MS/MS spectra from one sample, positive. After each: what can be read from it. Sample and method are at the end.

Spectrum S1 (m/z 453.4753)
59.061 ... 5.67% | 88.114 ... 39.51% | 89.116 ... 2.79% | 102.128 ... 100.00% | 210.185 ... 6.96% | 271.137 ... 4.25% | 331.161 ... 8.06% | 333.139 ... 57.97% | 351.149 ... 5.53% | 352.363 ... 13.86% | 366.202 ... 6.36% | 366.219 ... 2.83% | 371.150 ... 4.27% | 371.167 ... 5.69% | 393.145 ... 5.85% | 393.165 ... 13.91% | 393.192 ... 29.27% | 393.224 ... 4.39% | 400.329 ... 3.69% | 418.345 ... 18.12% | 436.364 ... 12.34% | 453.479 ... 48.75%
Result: By mass alone: 102.128 C6H16N+, 59.061 C2H7N2+. Elutes at 840 s.

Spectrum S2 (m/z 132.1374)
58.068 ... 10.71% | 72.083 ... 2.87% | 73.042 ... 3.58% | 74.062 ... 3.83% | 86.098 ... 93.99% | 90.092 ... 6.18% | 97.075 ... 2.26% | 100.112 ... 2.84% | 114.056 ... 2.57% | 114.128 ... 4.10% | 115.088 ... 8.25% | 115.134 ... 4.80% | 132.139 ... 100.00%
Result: Best ion formula, uncertain: C7H18NO+. This spectrum alone may not be enough to confirm it. Some main peaks are unassigned, so the spectrum may be mixed. Elutes at 402 s.

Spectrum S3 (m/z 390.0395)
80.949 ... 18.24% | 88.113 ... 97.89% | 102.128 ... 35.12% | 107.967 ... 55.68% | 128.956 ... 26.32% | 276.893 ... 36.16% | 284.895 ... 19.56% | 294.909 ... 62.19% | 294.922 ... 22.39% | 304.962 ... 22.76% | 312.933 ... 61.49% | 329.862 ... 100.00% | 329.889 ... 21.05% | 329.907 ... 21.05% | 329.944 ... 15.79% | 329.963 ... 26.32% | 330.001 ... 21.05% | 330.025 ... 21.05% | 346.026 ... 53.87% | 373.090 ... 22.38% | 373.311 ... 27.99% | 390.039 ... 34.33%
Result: By mass alone: 102.128 C6H16N+, 88.113 C5H14N+. Elutes at 735 s.

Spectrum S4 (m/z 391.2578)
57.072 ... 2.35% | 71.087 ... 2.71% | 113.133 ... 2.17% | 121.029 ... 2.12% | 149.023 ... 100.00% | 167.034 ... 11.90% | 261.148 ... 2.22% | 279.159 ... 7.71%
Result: Ranked ion formulas (unconfirmed): C22H35N2O4+ 0.25. Elutes at 703 s.

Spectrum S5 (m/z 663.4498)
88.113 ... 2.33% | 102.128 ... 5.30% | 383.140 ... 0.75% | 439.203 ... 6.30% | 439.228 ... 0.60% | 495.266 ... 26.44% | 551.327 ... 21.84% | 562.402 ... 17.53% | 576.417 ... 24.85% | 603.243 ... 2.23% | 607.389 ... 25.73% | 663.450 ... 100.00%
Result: Best ion formula, uncertain: C42H64O4P+. This spectrum alone may not be enough to confirm it. Confidence 0.61. Elutes at 683 s.
Assigned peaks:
- 663.450 C42H64O4P+ (precursor)
- 607.389 C38H56O4P+ (C4H8 lost)
- 551.327 C34H48O4P+ (C8H16 lost)
- 495.266 C30H40O4P+ (C12H24 lost)
- 439.203 C26H32O4P+
Chance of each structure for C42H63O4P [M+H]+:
- 0.21 Tris(2,4-di-tert-butylphenyl)phosphate, CC(C)(C)c1ccc(OP(=O)(Oc2ccc(C(C)(C)C)cc2C(C)(C)C)Oc2ccc(C(C)(C)C)cc2C(C)(C)C)c(C(C)(C)C)c1
- 0.04 tris(3,5-ditert-butylphenyl) phosphate, CC(C)(C)c1cc(OP(=O)(Oc2cc(C(C)(C)C)cc(C(C)(C)C)c2)Oc2cc(C(C)(C)C)cc(C(C)(C)C)c2)cc(C(C)(C)C)c1
- 0.03 tris(2,5-ditert-butylphenyl) phosphate, CC(C)(C)c1ccc(C(C)(C)C)c(OP(=O)(Oc2cc(C(C)(C)C)ccc2C(C)(C)C)Oc2cc(C(C)(C)C)ccc2C(C)(C)C)c1
- 0.03 tris(3,4-ditert-butylphenyl) phosphate, CC(C)(C)c1ccc(OP(=O)(Oc2ccc(C(C)(C)C)c(C(C)(C)C)c2)Oc2ccc(C(C)(C)C)c(C(C)(C)C)c2)cc1C(C)(C)C
- 0.69 none of these

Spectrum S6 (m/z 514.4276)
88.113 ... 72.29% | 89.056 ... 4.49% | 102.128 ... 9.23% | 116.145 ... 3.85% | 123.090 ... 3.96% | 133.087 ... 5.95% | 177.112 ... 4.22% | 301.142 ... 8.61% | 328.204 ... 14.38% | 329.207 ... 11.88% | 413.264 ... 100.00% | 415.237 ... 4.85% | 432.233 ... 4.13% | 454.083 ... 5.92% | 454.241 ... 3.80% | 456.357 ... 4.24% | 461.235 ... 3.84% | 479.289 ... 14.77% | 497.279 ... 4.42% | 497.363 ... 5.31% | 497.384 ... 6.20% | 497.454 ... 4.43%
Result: By mass alone: 102.128 C6H16N+, 88.113 C5H14N+. Elutes at 850 s.

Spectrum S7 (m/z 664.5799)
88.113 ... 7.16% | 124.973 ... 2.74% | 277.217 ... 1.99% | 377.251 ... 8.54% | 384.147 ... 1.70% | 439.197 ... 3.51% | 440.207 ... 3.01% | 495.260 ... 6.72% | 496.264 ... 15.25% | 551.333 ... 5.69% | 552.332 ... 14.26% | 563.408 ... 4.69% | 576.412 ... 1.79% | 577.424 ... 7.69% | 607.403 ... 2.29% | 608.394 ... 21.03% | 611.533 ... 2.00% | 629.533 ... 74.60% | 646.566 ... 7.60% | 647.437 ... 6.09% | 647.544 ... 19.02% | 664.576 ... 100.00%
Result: Neutral losses: H2O to 646.566. By mass alone: 88.113 C5H14N+. Ranked ion formulas (unconfirmed): C41H79NO3P+ 0.08. Elutes at 501 s.

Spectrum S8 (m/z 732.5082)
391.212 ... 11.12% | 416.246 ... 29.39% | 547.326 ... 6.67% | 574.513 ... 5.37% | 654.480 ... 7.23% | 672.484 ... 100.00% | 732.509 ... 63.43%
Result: Neutral losses: C2H4O2 to 672.484. Ranked ion formulas (unconfirmed): C42H70NO9+ 0.13. Elutes at 425 s.

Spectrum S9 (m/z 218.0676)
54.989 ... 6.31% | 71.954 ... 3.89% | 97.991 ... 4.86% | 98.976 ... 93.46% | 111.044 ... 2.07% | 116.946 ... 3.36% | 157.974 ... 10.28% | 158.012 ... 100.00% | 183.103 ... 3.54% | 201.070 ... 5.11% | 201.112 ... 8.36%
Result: Likely calcium adduct ion: CaC5H17NO4Na+. Confidence 0.55. Elutes at 757 s.

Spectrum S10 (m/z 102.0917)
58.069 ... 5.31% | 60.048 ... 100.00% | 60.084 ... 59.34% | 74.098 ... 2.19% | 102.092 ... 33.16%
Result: Best ion formula, uncertain: C5H12NO+. Elutes at 417 s.

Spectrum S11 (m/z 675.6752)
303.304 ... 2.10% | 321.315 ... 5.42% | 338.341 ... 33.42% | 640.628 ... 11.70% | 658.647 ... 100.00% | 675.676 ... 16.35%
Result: Neutral losses: NH3 to 658.647. Ranked ion formulas (unconfirmed): C44H87N2O2+ 0.87. Under C44H87N2O2+: fragments: 658.647 C44H84NO2+, 338.341 C22H44NO+, 321.315 C22H41O+. Elutes at 588 s.

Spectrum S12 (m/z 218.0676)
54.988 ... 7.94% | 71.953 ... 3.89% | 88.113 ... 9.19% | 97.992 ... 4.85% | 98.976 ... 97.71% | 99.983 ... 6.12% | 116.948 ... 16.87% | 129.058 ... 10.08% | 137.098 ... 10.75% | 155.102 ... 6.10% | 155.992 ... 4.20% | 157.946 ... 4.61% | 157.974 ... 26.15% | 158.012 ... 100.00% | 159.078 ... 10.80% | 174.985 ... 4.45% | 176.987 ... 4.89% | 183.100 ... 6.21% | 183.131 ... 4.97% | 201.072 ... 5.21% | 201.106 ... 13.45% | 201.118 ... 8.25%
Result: Likely calcium adduct ion: CaC5H17NO4Na+. Confidence 0.55. Elutes at 531 s.

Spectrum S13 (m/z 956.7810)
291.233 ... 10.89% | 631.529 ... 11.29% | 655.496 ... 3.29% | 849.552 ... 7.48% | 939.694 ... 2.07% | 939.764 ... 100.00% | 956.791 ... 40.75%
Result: Likely formula C59H102O8 ([M+NH4]+, ion C59H106NO8+). Confidence 0.75. Elutes at 615 s.
Assigned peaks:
- 956.791 C59H106NO8+ (precursor)
- 939.764 C59H103O8+ (NH3 lost)
- 631.529 C40H71O5+
- 291.233 C19H31O2+

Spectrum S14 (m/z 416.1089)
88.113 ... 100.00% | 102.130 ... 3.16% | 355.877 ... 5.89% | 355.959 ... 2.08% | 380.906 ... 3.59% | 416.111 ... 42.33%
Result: By mass alone: 88.113 C5H14N+. Ranked ion formulas (unconfirmed): C20H22N3O3S2+ 0.16. Elutes at 726 s.

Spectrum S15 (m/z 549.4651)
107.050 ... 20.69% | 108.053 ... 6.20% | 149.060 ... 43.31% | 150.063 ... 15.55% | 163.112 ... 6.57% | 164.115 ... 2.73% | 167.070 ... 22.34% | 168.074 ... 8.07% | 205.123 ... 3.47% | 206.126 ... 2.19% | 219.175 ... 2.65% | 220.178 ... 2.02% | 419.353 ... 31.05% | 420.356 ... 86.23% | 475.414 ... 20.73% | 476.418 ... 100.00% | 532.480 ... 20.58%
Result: Ranked ion formulas (unconfirmed): C33H61N2O4+ 0.09. Elutes at 492 s.

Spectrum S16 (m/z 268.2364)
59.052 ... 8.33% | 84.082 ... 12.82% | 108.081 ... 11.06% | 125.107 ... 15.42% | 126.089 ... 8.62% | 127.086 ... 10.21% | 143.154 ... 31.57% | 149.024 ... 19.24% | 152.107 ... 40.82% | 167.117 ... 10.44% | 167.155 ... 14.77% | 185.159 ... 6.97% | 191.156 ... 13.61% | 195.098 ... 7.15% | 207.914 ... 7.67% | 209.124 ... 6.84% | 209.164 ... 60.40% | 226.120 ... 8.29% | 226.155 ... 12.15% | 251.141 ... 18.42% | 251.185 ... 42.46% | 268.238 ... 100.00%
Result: Neutral losses: C3H9N to 209.164. By mass alone: 167.155 C10H19N2+, 143.154 C8H19N2+, 108.081 C7H10N+. Elutes at 474 s.

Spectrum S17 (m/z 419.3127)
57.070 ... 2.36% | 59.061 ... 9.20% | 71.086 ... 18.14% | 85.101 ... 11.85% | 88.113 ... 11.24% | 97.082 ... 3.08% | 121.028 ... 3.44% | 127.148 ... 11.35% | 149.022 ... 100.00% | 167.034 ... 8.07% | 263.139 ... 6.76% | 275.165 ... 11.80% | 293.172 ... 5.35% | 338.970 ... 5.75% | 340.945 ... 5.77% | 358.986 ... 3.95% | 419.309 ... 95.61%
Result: By mass alone: 127.148 C9H19+, 88.113 C5H14N+, 85.101 C6H13+, 71.086 C5H11+, 59.061 C2H7N2+. Elutes at 417 s.

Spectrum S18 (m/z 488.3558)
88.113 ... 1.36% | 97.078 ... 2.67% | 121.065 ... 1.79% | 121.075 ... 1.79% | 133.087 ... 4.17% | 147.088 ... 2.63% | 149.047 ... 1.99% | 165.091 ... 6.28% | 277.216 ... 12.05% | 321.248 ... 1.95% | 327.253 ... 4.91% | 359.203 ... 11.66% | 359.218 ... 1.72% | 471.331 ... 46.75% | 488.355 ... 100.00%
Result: Tentatively CC(C)(C)CC(C)(C)c1ccc(OCCOCCOCCOCCOCCOCCO)cc1 or a related isomer (C26H46O7, [M+NH4]+). Class: Benzene and substituted derivatives. Confidence 0.53. Elutes at 552 s.
Assigned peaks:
- 488.355 C26H50NO7+ (precursor)
- 471.331 C26H47O7+ (NH3 lost)
- 359.203 C18H31O7+ (C8H19N lost)
- 327.253 C19H35O4+ (C7H15NO3 lost)
- 165.091 C10H13O2+
Chance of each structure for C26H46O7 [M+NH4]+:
- 0.44 CC(C)(C)CC(C)(C)c1ccc(OCCOCCOCCOCCOCCOCCO)cc1
- 0.56 none of these

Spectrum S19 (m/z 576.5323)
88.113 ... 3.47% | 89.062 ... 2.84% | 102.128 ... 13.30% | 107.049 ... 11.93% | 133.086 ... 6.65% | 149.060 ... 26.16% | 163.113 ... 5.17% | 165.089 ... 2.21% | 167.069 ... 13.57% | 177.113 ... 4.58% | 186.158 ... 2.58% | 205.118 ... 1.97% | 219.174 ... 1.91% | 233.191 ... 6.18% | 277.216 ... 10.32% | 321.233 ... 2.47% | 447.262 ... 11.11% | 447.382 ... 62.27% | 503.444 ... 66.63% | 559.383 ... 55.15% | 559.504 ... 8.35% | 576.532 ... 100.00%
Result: Tentatively icosyl 3-(3,5-ditert-butyl-4-hydroxyphenyl)propanoate, CCCCCCCCCCCCCCCCCCCCOC(=O)CCc1cc(C(C)(C)C)c(O)c(C(C)(C)C)c1 or a related isomer (C37H66O3, [M+NH4]+). Confidence 0.51. Elutes at 525 s.
Assigned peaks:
- 576.532 C37H70NO3+ (precursor)
- 559.504 C37H67O3+ (NH3 lost)
- 503.444 C33H59O3+ (C4H11N lost)
- 447.382 C29H51O3+ (C8H19N lost)
- 277.216 C18H29O2+
- 233.191 C16H25O+
- 167.069 C9H11O3+
- 163.113 C11H15O+
- 149.060 C9H9O2+
- 107.049 C7H7O+
Chance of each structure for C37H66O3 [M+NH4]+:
- 0.51 icosyl 3-(3,5-ditert-butyl-4-hydroxyphenyl)propanoate, CCCCCCCCCCCCCCCCCCCCOC(=O)CCc1cc(C(C)(C)C)c(O)c(C(C)(C)C)c1
- 0.04 CCCCCCCCCCCCCCc1c(CCC(=O)OCCCCCCCCCC)ccc(O)c1C(C)(C)C
- 0.03 icosan-9-yl 3-(3,5-ditert-butyl-4-hydroxyphenyl)propanoate, CCCCCCCCCCCC(CCCCCCCC)OC(=O)CCc1cc(C(C)(C)C)c(O)c(C(C)(C)C)c1
- 0.42 none of these

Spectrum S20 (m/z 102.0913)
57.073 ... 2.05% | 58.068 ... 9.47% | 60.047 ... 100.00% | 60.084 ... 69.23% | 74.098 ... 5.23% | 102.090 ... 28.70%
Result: Best ion formula, uncertain: C5H12NO+. Elutes at 518 s.

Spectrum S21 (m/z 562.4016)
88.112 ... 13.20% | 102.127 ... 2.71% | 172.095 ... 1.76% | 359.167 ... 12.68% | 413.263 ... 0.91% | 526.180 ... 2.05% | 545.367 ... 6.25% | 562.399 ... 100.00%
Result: By mass alone: 102.127 C6H16N+, 88.112 C5H14N+. Elutes at 477 s.

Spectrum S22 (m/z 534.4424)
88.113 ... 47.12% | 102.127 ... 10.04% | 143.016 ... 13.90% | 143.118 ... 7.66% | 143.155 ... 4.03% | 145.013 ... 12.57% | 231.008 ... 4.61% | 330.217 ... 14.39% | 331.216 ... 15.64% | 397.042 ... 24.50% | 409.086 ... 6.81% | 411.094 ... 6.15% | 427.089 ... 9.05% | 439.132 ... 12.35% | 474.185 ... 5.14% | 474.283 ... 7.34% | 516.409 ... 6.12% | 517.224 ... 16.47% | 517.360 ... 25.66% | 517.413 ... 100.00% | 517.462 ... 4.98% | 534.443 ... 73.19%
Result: Neutral losses: NH3 to 517.413. By mass alone: 102.127 C6H16N+, 88.113 C5H14N+. Elutes at 671 s.

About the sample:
Source: Rattus norvegicus
Material: lipid standards
Method: RP LC-QTOF
Data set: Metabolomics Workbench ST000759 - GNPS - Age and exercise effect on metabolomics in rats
